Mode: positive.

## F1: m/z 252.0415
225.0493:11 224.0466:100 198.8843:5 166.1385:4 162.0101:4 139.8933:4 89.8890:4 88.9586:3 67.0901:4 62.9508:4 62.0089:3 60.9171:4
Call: Precursor loses CO to 224.0466. Ranked ion formulas (unconfirmed): C12H11ClNO3+, score 0.18. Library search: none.

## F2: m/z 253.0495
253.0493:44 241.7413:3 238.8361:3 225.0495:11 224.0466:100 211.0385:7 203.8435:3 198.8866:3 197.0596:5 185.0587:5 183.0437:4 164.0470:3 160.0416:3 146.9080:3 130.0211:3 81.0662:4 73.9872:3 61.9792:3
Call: Ranked ion formulas (unconfirmed): C15H9O4+, score 0.47. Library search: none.

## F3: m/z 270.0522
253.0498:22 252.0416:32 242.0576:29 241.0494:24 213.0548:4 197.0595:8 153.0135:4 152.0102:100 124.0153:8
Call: Precursor loses H2O to 252.0416, CO to 242.0576. Ranked ion formulas (unconfirmed): C11H13NO5P+, score 0.75; C12H13ClNO4+, score 0.10. If right, neutral C11H12NO5P, [M+H]+. If C11H13NO5P+: peaks explained: 252.0416 C11H11NO4P+, 242.0576 C10H13NO4P+, 152.0102 C3H7NO4P+, 124.0153 C2H7NO3P+. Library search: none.

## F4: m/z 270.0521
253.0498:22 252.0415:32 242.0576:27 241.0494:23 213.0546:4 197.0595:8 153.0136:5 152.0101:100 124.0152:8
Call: Precursor loses H2O to 252.0415, CO to 242.0576. Ranked ion formulas (unconfirmed): C11H13NO5P+, score 0.75; C12H13ClNO4+, score 0.10. If right, neutral C11H12NO5P, [M+H]+. If C11H13NO5P+: main product ions: 252.0415 C11H11NO4P+, 242.0576 C10H13NO4P+, 152.0101 C3H7NO4P+, 124.0152 C2H7NO3P+. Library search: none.

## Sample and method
Instrument: LTQ Orbitrap
Study design: Reference polyphenol standards (flavonoids) were analysed by direct infusion nanoESI with multi-stage MSn fragmentation to build spectral trees. The aim is compound differentiation and annotation, not a biological comparison.
This injection: extract: 75% methanol with 0.1% formic acid; run type: standard; material: polyphenol standard compound
Title: MSn study of polyphenol standards
Keywords: Reference compounds, Standards, Polyphenols, Flavonoids, MSn fragmentation, Spectral trees
